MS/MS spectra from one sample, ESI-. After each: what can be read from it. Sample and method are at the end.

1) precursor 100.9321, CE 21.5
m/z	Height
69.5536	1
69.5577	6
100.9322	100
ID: Likely inorganic or metal-containing ion. A better scan would help confirm this. (p = 0.77). It comes off at 4.8 min.

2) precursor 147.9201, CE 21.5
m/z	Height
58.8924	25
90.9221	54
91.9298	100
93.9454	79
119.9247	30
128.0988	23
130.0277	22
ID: Likely inorganic or metal-containing ion. (p = 0.80). It comes off at 4.9 min.

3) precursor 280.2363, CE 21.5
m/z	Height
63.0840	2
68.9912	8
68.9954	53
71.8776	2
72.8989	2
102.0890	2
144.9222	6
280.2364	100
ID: Best ion formula, uncertain: C18H31O2-. What was isolated is the M+1 isotope of that ion. It comes off at 4.9 min.

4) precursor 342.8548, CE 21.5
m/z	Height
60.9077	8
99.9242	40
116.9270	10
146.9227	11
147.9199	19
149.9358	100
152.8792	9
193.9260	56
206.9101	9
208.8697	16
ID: Likely inorganic or metal-containing ion. (p = 0.80). It comes off at 4.9 min.

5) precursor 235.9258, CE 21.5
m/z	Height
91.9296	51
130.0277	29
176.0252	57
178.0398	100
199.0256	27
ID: Likely inorganic or metal-containing ion. A better scan would help confirm this. (p = 0.78). It comes off at 4.9 min.

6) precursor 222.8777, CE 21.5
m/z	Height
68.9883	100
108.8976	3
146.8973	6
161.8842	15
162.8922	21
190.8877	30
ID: Likely inorganic or metal-containing ion. (p = 0.80). It comes off at 4.9 min.

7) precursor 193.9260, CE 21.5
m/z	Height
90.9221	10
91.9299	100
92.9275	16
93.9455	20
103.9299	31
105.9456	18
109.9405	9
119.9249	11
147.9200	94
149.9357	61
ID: Likely inorganic or metal-containing ion. (p = 0.80). It comes off at 4.9 min.

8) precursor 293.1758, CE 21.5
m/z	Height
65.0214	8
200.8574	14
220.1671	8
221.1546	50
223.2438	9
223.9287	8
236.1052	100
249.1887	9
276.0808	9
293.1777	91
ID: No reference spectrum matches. Ranked ion formulas (unconfirmed): C17H25O4-, score 0.67. It comes off at 4.9 min.

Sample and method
Organism: Solanum lycopersicum
Acquired on: Thermo Q Exactive Plus Orbitrap
Preparation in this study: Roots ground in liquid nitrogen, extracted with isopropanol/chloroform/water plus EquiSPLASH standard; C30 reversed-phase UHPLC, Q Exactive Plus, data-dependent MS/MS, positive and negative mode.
Method: C30 reversed phase, negative mode
Treatment: hypoxia (48 h waterlogging)
Material: roots
Extract: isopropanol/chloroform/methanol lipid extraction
Strain: Moneymaker
Title: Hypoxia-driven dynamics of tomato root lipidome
